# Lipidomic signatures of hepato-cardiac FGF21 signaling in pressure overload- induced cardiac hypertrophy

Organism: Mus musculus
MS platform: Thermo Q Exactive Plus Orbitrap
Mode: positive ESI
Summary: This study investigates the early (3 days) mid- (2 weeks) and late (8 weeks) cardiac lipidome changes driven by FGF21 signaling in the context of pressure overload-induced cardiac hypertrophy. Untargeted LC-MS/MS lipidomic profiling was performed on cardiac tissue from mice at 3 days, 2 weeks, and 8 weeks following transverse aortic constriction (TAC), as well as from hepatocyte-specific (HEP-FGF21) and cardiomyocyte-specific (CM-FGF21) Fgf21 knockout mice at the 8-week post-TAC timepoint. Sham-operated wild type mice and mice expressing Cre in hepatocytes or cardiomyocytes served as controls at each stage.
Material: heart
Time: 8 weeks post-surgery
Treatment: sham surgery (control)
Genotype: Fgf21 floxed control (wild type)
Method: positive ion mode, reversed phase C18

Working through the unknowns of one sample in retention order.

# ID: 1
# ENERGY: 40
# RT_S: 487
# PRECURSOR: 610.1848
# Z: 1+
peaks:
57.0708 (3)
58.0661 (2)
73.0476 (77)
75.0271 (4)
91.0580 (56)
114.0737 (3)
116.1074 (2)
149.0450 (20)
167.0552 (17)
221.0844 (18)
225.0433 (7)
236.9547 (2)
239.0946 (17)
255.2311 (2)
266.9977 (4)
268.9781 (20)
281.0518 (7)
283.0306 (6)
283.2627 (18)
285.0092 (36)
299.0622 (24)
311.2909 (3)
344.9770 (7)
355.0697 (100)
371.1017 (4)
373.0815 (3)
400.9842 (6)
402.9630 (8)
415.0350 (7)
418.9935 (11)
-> Reads as siloxane background ion. (p = 0.95)

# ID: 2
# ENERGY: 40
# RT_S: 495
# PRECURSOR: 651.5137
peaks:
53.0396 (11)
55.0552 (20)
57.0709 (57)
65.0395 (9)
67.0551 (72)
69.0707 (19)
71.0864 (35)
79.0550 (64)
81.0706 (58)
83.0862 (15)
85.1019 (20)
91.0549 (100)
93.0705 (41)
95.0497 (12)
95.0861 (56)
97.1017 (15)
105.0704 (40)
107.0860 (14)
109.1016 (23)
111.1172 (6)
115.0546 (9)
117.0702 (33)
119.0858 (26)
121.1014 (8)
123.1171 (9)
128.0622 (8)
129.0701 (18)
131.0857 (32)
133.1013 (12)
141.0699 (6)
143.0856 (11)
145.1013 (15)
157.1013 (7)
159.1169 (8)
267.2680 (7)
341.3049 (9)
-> Tentative formulas, best first: C46H67O2+ (score 0.79, explains 100%). The first would be C46H66O2 as [M+H]+. If C46H67O2+: assigned ions: 159.1169 C12H15+, 157.1013 C12H13+, 145.1013 C11H13+, 143.0856 C11H11+, 141.0699 C11H9+, 133.1013 C10H13+, 131.0857 C10H11+, 129.0701 C10H9+, 123.1171 C9H15+, 121.1014 C9H13+, 119.0858 C9H11+, 117.0702 C9H9+, 115.0546 C9H7+, 111.1172 C8H15+, 109.1016 C8H13+, 107.0860 C8H11+, 105.0704 C8H9+, 97.1017 C7H13+, 95.0861 C7H11+, 95.0497 C6H7O+, 93.0705 C7H9+, 91.0549 C7H7+, 85.1019 C6H13+, 83.0862 C6H11+, 81.0706 C6H9+, 79.0550 C6H7+, 71.0864 C5H11+, 69.0707 C5H9+, 67.0551 C5H7+, 65.0395 C5H5+, 57.0709 C4H9+, 55.0552 C4H7+, 53.0396 C4H5+. The spectrum may be mixed.

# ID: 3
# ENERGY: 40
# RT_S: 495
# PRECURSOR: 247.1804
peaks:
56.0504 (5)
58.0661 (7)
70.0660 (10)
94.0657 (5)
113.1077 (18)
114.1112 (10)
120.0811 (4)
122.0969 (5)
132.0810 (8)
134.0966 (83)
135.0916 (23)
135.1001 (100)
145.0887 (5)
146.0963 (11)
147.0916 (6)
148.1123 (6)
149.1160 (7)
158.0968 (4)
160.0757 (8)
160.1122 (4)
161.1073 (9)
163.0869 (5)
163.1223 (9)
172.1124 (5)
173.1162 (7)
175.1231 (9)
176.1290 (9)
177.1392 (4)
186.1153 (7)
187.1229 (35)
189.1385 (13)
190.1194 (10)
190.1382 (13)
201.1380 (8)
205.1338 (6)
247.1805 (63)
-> Tentative composition C15H23N2O+. Another ion of the same compound would help confirm this. The spectrum may be mixed.

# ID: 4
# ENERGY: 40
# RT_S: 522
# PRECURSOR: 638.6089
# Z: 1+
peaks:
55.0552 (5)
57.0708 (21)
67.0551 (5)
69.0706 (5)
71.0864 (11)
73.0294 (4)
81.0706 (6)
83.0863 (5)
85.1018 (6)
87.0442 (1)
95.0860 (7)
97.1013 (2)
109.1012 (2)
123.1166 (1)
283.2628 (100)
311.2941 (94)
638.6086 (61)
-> Ion formula C40H80NO4+; adduct and structure open.

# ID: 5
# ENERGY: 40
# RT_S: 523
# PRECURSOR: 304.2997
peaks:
56.0504 (8) C3H6N+
58.0661 (36) C3H8N+
70.0658 (11) C4H8N+
72.0816 (7) C4H10N+
84.0815 (9) C5H10N+
86.0970 (9) C5H12N+
91.0548 (88) C7H7+
93.0704 (4) C7H9+
94.0658 (4) C6H8N+
98.0970 (4) C6H12N+
108.0814 (5) C7H10N+
120.0812 (5) C8H10N+
122.0969 (8)
132.0811 (8)
134.0966 (16)
135.0916 (4)
136.1123 (8) C9H14N+
146.0965 (7)
147.0916 (8)
148.1121 (6) C10H14N+
149.1074 (29)
162.1278 (9) C11H16N+
163.1230 (73)
175.1230 (5)
177.1390 (6)
191.1547 (7)
192.1502 (5)
204.1498 (6)
206.1652 (5)
212.2369 (20)
220.1810 (11)
244.1805 (4)
247.1910 (7)
261.2069 (5)
272.1766 (4)
304.3001 (100) C21H38N+ (precursor)
-> [M]+ of C21H38N; a weak lead is Benzododecinium, CCCCCCCCCCCC[N+](C)(C)Cc1ccccc1 or something close to it. Class: Benzene and substituted derivatives. (p = 0.58).
Candidates for C21H38N [M]+, with the chance of each: 58% Benzododecinium, CCCCCCCCCCCC[N+](C)(C)Cc1ccccc1 | 42% other

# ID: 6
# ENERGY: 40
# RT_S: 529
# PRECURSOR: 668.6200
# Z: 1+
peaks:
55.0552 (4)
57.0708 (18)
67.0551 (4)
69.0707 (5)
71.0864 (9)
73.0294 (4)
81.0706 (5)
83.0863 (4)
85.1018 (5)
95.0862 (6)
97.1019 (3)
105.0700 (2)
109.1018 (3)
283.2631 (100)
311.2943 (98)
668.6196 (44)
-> Ion formula C41H82NO5+; adduct and structure open.

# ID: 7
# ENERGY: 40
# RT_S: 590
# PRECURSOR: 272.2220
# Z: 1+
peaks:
58.0661 (100) C3H8N+
70.0661 (10) C4H8N+
72.0816 (5) C4H10N+
84.0815 (7) C5H10N+
86.0974 (3)
95.0862 (3)
96.0815 (8) C6H10N+
97.0655 (10) C6H9O+
98.0969 (4) C6H12N+
100.0765 (7) C5H10NO+
110.0971 (3)
112.1127 (16) C7H14N+
114.0918 (64) C6H12NO+
116.1075 (37) C6H14NO+
136.1123 (4)
137.0966 (10) C9H13O+
138.1279 (4) C9H16N+
141.0918 (3)
154.1228 (38) C9H16NO+
160.1124 (7)
172.1332 (64) C9H18NO2+
173.1071 (3)
186.0920 (8)
187.0993 (6)
187.1239 (4)
188.1070 (4)
189.1381 (3)
194.1542 (4)
197.1078 (3)
198.1297 (3)
201.1384 (3)
212.1643 (58)
215.1194 (5)
215.1544 (10)
230.1754 (3)
257.1897 (5)
-> Tentative composition C15H30NO3+. This spectrum alone may not be enough to confirm it. (p = 0.65)

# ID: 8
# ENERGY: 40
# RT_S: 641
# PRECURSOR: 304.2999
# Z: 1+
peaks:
56.0505 (7) C3H6N+
58.0661 (43) C3H8N+
70.0660 (17) C4H8N+
72.0817 (11) C4H10N+
82.0658 (5) C5H8N+
84.0812 (11) C5H10N+
85.0766 (6)
86.0970 (11) C5H12N+
91.0549 (98) C7H7+
108.0813 (7) C7H10N+
120.0812 (9) C8H10N+
122.0970 (10)
132.0811 (7)
134.0967 (20)
135.0916 (5)
136.1123 (13) C9H14N+
146.0967 (8)
148.1127 (5) C10H14N+
149.1075 (47)
161.1075 (7)
162.1280 (10) C11H16N+
163.1231 (95)
175.1233 (5)
177.1393 (9)
189.1390 (6)
190.1339 (6)
191.1543 (7)
192.1500 (9)
204.1497 (7)
206.1656 (7)
212.2375 (18) C14H30N+ (C7H8 lost)
220.1810 (15)
232.1811 (6)
247.1932 (12)
261.2068 (5)
304.3003 (100) C21H38N+ (precursor)
-> [M]+ of C21H38N; a weak lead is Benzododecinium, CCCCCCCCCCCC[N+](C)(C)Cc1ccccc1 or something close to it. Class: Benzene and substituted derivatives. (p = 0.58).
Candidates for C21H38N [M]+, with the chance of each: 58% Benzododecinium, CCCCCCCCCCCC[N+](C)(C)Cc1ccccc1 | 42% other

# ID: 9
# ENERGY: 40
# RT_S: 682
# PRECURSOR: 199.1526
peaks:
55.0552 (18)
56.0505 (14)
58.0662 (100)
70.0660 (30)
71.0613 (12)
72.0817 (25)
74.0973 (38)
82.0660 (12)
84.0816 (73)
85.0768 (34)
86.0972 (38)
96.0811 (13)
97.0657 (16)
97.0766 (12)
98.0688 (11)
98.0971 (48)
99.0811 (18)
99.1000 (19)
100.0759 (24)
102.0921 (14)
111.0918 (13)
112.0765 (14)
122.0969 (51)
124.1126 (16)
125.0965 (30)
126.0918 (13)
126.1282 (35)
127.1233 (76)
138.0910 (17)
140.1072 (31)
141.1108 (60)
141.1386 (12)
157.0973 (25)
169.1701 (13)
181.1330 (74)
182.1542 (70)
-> Ion formula C11H20NO2+; adduct and structure open. The selected precursor is its M+1 isotope peak. (p = 0.92) The spectrum may be mixed.

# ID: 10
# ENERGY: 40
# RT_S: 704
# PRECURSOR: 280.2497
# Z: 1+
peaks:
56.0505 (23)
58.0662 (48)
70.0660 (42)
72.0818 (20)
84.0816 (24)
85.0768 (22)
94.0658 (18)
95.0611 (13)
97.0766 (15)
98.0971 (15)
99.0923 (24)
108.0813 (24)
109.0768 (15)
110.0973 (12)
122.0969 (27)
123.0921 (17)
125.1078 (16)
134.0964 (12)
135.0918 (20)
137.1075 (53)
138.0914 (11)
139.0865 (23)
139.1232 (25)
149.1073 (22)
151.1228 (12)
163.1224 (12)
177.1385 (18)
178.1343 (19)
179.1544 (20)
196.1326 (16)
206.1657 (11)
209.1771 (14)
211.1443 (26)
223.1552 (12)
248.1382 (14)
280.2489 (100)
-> Small ions: 149.1073 C9H13N2+, 139.1232 C8H15N2+, 137.1075 C8H13N2+, 125.1078 C7H13N2+, 123.0921 C7H11N2+, 109.0768 C6H9N2+, 99.0923 C5H11N2+, 97.0766 C5H9N2+, 95.0611 C5H7N2+, 85.0768 C4H9N2+, 72.0818 C4H10N+, 70.0660 C4H8N+, 58.0662 C3H8N+, 56.0505 C3H6N+. Tentative formulas, best first: C15H30N5+ (score 0.34, explains 91%). The spectrum may be mixed.

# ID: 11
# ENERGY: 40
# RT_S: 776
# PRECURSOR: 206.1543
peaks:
56.0505 (5) C3H6N+
58.0662 (12) C3H8N+
70.0661 (7) C4H8N+
79.0549 (6) C6H7+
81.0707 (5) C6H9+
82.0659 (5) C5H8N+
84.0816 (7) C5H10N+
85.0768 (12)
91.0549 (5) C7H7+
94.0658 (13) C6H8N+
96.0815 (5) C6H10N+
98.0972 (9) C6H12N+
105.0704 (13) C8H9+
108.0814 (14) C7H10N+ (C6H10O lost)
109.0768 (5)
120.0812 (15) C8H10N+ (C5H10O lost)
121.0767 (6)
122.0969 (19)
130.0656 (10)
131.0733 (49) C9H9N+•
132.0811 (11) C9H10N+ (C4H10O lost)
134.0966 (21)
135.0920 (7)
146.0966 (80) C10H12N+ (C3H8O lost)
147.0904 (4)
148.1122 (60) C10H14N+ (C3H6O lost)
149.1063 (56)
149.1152 (100)
150.1021 (5)
161.1068 (13)
162.1269 (8)
163.1306 (18)
164.1069 (12)
177.1373 (7)
177.1470 (5)
189.1360 (15)
-> C13H20NO+; most likely C13H19NO as [M+H]+. No structure assigned. (p = 0.76) The spectrum may be mixed.
Candidates for C13H19NO [M+H]+, with the chance of each: 41% CC(=O)CC(C)NCCc1ccccc1 | 59% other

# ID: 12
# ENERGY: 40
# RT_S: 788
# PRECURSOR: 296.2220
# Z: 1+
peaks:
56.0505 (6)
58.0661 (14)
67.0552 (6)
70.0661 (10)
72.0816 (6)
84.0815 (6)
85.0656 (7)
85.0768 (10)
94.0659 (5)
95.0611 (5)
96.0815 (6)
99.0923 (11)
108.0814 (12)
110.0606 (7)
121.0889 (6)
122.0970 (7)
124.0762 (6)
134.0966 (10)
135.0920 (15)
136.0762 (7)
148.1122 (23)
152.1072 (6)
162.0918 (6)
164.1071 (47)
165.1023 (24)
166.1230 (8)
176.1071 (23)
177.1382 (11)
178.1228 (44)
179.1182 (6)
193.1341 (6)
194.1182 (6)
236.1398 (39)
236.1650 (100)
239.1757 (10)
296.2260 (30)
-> Tentative formulas, best first: C17H30NO3+ (score 0.78, explains 62%). The first would be C17H29NO3 as [M+H]+. If C17H30NO3+: peaks explained: 236.1650 C14H22NO2+, 194.1182 C11H16NO2+, 178.1228 C11H16NO+, 166.1230 C10H16NO+, 164.1071 C10H14NO+, 162.0918 C10H12NO+, 152.1072 C9H14NO+, 148.1122 C10H14N+, 136.0762 C8H10NO+, 124.0762 C7H10NO+, 110.0606 C6H8NO+, 108.0814 C7H10N+, 96.0815 C6H10N+, 94.0659 C6H8N+, 85.0656 C5H9O+, 84.0815 C5H10N+, 72.0816 C4H10N+, 70.0661 C4H8N+, 67.0552 C5H7+, 58.0661 C3H8N+, 56.0505 C3H6N+. The spectrum may be mixed.

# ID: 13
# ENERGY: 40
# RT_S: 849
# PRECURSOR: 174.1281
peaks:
55.0552 (3)
56.0505 (2)
57.0709 (3)
58.0661 (20) C3H8N+
67.0551 (3)
69.0707 (3)
70.0660 (4) C4H8N+
72.0453 (2)
74.0609 (3)
83.0863 (3)
84.0816 (3)
85.0655 (11)
86.0607 (1)
91.0547 (1)
93.0705 (3)
94.0659 (1)
95.0734 (1)
98.0971 (6) C6H12N+ (C6H4 lost)
110.0969 (17) C7H12N+ (C5H4 lost)
111.0810 (4)
114.0919 (6)
116.1075 (3)
128.1073 (24)
132.0809 (2)
138.0916 (9)
142.0777 (2)
144.0810 (16) C10H10N+ (C2H6 lost)
145.0887 (5)
146.0974 (2)
146.1177 (14)
156.1021 (22)
156.1384 (18)
158.0966 (18) C11H12N+ (CH4 lost)
159.1044 (100) C11H13N+•
172.1121 (2)
174.1279 (70) C12H16N+ (precursor)
-> C12H16N+; most likely C12H15N as [M+H]+. No structure assigned. (p = 0.75).
Candidates for C12H15N [M+H]+, with the chance of each: 10% 2,3,3,5-tetramethylindole, CC1=Nc2ccc(C)cc2C1(C)C | 90% other

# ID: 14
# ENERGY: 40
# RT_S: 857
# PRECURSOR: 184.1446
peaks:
55.0552 (3)
56.0505 (5) C3H6N+
57.0709 (11) C4H9+
58.0661 (36) C3H8N+
67.0551 (11) C5H7+
70.0660 (4) C4H8N+
71.0499 (4)
72.0817 (6) C4H10N+
81.0706 (4) C6H9+
82.0659 (12) C5H8N+
84.0815 (77) C5H10N+
85.0655 (44) C5H9O+ (C4H9N3 lost)
85.0766 (8) C4H9N2+ (C5H9NO lost)
86.0608 (3)
86.0800 (5)
88.0764 (15) C4H10NO+ (C5H8N2 lost)
95.0862 (6) C7H11+ (C2H7N3O lost)
96.0814 (5) C6H10N+ (C3H8N2O lost)
97.0654 (8) C6H9O+ (C3H9N3 lost)
98.0971 (7) C6H12N+ (C3H6N2O lost)
100.0762 (19) C5H10NO+ (C4H8N2 lost)
108.0813 (33) C7H10N+ (C2H8N2O lost)
109.0654 (7) C7H9O+ (C2H9N3 lost)
112.0761 (3)
122.0966 (4)
123.0808 (9) C8H11O+ (CH7N3 lost)
124.0760 (9) C7H10NO+ (C2H8N2 lost)
124.1124 (16) C8H14N+ (CH4N2O lost)
126.0916 (100) C7H12NO+ (C2H6N2 lost)
137.0963 (26)
141.0911 (10)
142.1227 (19) C8H16NO+ (CH2N2 lost)
148.1119 (3)
155.1070 (6)
166.1228 (100)
167.1063 (6)
-> Tentative composition C9H18N3O+. Another ion of the same compound would help confirm this. (p = 0.89) The spectrum may be mixed.

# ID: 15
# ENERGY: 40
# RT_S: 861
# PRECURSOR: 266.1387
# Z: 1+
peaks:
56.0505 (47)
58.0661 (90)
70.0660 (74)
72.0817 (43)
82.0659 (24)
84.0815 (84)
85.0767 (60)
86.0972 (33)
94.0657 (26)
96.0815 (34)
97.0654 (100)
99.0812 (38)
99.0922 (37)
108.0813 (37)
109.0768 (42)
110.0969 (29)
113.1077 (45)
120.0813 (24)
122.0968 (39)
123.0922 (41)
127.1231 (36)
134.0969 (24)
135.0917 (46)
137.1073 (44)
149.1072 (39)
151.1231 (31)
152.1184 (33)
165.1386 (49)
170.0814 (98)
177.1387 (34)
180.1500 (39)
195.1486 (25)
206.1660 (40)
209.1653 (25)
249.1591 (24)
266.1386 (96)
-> Tentative formulas, best first: C14H20NO4+ (score 0.54, explains 50%). If C14H20NO4+: fragments: 170.0814 C8H12NO3+, 120.0813 C8H10N+, 110.0969 C7H12N+, 108.0813 C7H10N+, 99.0812 C6H11O+, 97.0654 C6H9O+, 96.0815 C6H10N+, 94.0657 C6H8N+, 86.0972 C5H12N+, 84.0815 C5H10N+, 82.0659 C5H8N+, 72.0817 C4H10N+, 70.0660 C4H8N+, 58.0661 C3H8N+, 56.0505 C3H6N+. The spectrum may be mixed.

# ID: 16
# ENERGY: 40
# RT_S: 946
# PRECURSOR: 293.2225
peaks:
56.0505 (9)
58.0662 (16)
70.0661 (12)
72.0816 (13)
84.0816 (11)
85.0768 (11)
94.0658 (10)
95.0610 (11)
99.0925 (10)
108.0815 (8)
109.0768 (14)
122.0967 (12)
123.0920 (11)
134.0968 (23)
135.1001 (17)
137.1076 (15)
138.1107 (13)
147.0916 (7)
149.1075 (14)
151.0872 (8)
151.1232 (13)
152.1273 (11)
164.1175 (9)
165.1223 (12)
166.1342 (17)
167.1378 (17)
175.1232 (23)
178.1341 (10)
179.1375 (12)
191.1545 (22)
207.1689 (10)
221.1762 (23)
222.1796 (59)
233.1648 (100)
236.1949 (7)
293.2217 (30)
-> Small ions: 151.1232 C9H15N2+, 149.1075 C9H13N2+, 137.1076 C8H13N2+, 123.0920 C7H11N2+, 109.0768 C6H9N2+, 108.0815 C7H10N+, 99.0925 C5H11N2+, 95.0610 C5H7N2+, 94.0658 C6H8N+, 85.0768 C4H9N2+, 84.0816 C5H10N+, 72.0816 C4H10N+, 70.0661 C4H8N+, 58.0662 C3H8N+, 56.0505 C3H6N+. The spectrum may be mixed.
